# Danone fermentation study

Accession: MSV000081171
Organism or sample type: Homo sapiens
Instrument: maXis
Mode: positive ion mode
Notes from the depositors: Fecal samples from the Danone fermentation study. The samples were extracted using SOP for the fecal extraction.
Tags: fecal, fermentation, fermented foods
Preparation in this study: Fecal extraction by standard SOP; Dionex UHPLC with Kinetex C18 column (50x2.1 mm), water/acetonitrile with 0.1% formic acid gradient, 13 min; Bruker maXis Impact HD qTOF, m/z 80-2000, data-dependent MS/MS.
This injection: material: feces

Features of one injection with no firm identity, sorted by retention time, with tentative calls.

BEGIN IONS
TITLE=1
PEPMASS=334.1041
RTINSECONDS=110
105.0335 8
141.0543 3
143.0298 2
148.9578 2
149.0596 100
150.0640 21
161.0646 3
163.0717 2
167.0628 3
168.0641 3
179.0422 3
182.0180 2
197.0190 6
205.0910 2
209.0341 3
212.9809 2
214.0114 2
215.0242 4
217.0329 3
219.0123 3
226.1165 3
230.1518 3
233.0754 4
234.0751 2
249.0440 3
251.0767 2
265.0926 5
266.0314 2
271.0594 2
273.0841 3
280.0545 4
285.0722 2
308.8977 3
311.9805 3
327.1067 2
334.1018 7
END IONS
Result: Tentative formulas, best first: C15H16N3O6+ 0.62. Top candidate: [M+H]+ of C15H15N3O6. Assuming C15H16N3O6+: fragment formulas: 197.0190 C7H5N2O5+, 149.0596 C9H9O2+, 105.0335 C7H5O+.

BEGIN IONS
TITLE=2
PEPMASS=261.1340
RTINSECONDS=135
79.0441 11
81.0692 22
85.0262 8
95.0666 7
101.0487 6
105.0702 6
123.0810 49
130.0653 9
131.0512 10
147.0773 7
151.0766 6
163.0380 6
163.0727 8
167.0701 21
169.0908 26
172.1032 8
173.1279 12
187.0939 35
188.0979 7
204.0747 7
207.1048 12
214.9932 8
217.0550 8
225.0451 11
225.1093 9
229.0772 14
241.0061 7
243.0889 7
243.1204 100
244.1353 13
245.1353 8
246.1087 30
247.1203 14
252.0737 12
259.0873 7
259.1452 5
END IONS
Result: Mass differences fit C6H12O6 to 81.0692. Fragments with one fitting formula: 130.0653 C9H8N+, 123.0810 C8H11O+, 81.0692 C6H9+.

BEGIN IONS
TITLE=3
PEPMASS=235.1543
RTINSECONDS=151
79.0557 9
81.0696 7 C6H9+
83.0831 16
97.1014 24 C7H13+
105.0342 3
107.0856 10 C8H11+
125.0966 54 C8H13O+
126.0857 4
143.0417 8
143.0787 4
143.1066 67 C8H15O2+
144.0945 3
144.1146 3
153.0122 3
157.0564 4
161.1161 6
163.0292 3
167.0891 4
172.0752 3
175.0042 3
177.0992 3
178.0869 4
181.1255 4
190.0339 5
195.9488 4
196.0376 5
205.0736 4
211.0067 6
213.0974 5
214.1275 3
215.0584 4
216.1043 3
217.0906 4
217.1101 4
217.1435 100 C11H21O4+
223.0859 4
END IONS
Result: A weak lead: MG 8:0;O, C11H22O5, [M+H]+.

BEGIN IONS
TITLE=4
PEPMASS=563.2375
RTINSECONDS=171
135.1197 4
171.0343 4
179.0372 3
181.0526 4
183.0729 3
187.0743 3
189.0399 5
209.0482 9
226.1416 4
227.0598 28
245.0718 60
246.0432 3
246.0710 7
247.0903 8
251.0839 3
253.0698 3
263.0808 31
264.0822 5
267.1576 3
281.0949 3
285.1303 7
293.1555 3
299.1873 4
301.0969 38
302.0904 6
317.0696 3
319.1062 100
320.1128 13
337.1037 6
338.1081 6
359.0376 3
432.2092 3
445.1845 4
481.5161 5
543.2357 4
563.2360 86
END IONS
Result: Tentative formulas, best first: C29H36N2NaO8+ 0.14.

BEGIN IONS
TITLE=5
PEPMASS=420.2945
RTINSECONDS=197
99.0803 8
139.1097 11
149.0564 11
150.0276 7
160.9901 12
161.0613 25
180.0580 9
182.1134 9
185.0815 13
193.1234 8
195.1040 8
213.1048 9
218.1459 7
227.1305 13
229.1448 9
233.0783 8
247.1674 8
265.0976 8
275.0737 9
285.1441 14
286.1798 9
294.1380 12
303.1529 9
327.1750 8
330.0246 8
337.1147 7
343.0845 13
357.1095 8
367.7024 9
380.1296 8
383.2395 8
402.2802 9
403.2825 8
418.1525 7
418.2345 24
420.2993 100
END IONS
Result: Fragments with one fitting formula: 99.0803 C6H11O+.

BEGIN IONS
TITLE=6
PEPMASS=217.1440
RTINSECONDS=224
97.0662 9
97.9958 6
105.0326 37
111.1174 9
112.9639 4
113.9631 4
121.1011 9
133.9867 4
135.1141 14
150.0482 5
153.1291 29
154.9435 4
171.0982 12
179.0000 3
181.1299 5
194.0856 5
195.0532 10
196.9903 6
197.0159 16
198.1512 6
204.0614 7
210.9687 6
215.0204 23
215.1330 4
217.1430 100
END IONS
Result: Ion formula probably C11H21O4+. This scan alone may not settle the call.

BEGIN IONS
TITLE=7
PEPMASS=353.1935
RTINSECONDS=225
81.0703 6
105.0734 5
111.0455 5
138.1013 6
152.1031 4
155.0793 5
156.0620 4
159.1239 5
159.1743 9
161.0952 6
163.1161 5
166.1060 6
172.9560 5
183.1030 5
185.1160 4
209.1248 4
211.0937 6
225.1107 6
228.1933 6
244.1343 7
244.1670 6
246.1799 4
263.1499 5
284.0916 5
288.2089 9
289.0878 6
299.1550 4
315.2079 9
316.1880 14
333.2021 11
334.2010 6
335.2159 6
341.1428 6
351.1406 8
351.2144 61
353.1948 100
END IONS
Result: Fragments with one fitting formula: 159.1743 C10H23O+, 159.1239 C6H15N4O+, 81.0703 C6H9+.

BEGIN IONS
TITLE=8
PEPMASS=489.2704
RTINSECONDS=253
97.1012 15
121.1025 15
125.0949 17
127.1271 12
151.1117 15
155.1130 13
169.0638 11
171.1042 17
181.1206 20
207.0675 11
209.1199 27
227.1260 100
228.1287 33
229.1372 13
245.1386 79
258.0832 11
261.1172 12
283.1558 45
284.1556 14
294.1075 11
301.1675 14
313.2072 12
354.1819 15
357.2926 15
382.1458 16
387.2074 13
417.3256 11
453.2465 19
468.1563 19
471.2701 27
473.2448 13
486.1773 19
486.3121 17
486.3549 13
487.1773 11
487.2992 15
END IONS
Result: Possibly a dimer of the ion at 245.1386. Fragments with one fitting formula: 151.1117 C10H15O+, 97.1012 C7H13+.

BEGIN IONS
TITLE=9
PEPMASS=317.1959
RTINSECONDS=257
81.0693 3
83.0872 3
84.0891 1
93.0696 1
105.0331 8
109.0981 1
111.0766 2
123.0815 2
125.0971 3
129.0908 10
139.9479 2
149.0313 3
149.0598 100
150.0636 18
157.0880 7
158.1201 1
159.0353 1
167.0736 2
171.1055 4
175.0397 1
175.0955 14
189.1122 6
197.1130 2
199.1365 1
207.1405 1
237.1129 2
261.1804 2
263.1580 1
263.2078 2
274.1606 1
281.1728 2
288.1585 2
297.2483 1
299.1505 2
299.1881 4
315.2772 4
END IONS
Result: Tentative formulas, best first: C16H29O6+ 0.85. Top candidate: [M+H]+ of C16H28O6. Assuming C16H29O6+: fragment formulas: 189.1122 C9H17O4+, 149.0598 C9H9O2+, 129.0908 C7H13O2+, 105.0331 C7H5O+.

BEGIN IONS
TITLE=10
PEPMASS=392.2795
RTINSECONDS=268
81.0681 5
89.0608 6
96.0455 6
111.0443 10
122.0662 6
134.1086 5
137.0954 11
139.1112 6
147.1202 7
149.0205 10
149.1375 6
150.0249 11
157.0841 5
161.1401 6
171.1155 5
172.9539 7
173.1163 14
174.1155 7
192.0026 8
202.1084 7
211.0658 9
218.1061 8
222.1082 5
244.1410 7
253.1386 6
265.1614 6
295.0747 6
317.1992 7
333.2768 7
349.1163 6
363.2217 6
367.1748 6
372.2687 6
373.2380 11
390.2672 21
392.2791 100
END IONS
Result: Ion formula probably C23H38NO4+.

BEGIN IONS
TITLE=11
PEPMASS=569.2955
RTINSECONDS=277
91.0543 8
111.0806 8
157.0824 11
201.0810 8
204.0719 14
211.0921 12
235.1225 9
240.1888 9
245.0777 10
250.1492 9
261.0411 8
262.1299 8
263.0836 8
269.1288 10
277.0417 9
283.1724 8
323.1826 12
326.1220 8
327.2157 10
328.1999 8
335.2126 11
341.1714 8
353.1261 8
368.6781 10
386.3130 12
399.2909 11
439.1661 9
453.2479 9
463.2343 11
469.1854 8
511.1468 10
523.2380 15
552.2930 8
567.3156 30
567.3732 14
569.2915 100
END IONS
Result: Fragments with one fitting formula: 111.0806 C7H11O+, 91.0543 C7H7+. Possible markers: 91.0543 (benzyl or tropylium).

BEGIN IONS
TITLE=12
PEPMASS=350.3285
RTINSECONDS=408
83.0837 1
85.1012 19 C6H13+
89.0591 47
90.9810 1
99.1176 5 C7H15+
107.0701 5 C4H11O3+
111.1150 1
113.1320 2
114.1362 2
117.0954 2
118.0719 2
127.1492 3
133.0828 12
134.0909 3
141.1590 4
142.1704 4
149.0600 2
150.8297 1
151.0310 2
151.0973 100 C6H15O4+
152.1006 2
153.1010 2
183.2146 3
184.2099 2
197.0490 2
205.1643 2
233.1517 1
256.9347 1
268.1395 3
271.2258 2
271.2662 4
288.8986 1
333.2396 4
333.3004 55 C19H41O4+
334.2996 14
345.2011 1
END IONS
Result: Ion formula probably C19H44NO4+. This scan alone may not settle the call.
Possible structures for C19H40O4 [M+NH4]+ (probability): 2-[2-(2-tridecoxyethoxy)ethoxy]ethanol, CCCCCCCCCCCCCOCCOCCOCCO, p=27% | 2-[2-[2-(11-methyldodecoxy)ethoxy]ethoxy]ethanol, CC(C)CCCCCCCCCCOCCOCCOCCO, p=4% | none of these, p=69%

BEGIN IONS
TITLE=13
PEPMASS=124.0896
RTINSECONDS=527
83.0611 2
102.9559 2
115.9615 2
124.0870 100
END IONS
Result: Ion formula probably C6H10N3+.

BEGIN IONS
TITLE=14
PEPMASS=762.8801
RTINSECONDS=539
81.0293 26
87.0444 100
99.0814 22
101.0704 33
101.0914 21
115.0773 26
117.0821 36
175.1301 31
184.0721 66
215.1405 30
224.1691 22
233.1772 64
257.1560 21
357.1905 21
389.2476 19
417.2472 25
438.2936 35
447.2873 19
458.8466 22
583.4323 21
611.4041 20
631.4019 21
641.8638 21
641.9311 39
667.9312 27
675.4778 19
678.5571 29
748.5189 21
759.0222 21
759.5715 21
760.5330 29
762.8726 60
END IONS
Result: Fragments with one fitting formula: 101.0704 C4H9N2O+, 87.0444 C4H7O2+.

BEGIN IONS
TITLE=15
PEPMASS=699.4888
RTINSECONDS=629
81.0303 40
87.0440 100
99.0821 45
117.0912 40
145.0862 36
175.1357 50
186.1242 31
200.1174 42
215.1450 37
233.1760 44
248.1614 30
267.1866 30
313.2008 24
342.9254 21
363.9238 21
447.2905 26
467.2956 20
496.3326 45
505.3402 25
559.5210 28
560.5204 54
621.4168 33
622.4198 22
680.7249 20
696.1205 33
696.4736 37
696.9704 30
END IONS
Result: Fragments with one fitting formula: 145.0862 C7H13O3+, 117.0912 C6H13O2+, 87.0440 C4H7O2+.

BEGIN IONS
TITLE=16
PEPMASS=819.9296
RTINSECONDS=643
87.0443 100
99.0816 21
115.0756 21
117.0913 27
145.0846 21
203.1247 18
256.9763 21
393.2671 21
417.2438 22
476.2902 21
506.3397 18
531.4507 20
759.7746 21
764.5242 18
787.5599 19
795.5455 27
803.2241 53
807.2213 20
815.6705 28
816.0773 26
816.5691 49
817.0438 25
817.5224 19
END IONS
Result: Fragments with one fitting formula: 117.0913 C6H13O2+, 115.0756 C6H11O2+, 87.0443 C4H7O2+.
